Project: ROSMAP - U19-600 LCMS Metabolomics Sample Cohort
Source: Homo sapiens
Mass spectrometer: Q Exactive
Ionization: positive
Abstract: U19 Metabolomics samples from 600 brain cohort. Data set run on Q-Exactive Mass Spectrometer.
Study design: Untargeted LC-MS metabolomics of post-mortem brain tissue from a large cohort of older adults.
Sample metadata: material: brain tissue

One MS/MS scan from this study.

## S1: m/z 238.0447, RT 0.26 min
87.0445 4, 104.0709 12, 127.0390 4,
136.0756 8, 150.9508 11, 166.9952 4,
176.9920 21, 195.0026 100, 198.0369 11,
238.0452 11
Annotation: [M+Na]+ of C5H14NO6P; best candidate, uncertain: glycerol-3-phosphoethanolamine, NCCOP(=O)(O)OCC(O)CO. Class: Glycerophospholipids. Estimated probability 0.53.
Peaks: 87.0445 = C4H7O2+ | 104.0709 = C4H10NO2+ | 176.9920 = C3H7NaO5P+ (C2H7NO lost) | 195.0026 = C3H9NaO6P+ (C2H5N lost) | 238.0452 = C5H14NNaO6P+ (precursor)
Structure candidates for C5H14NO6P [M+Na]+, most likely first: glycerol-3-phosphoethanolamine, NCCOP(=O)(O)OCC(O)CO: 0.53 | something else: 0.47
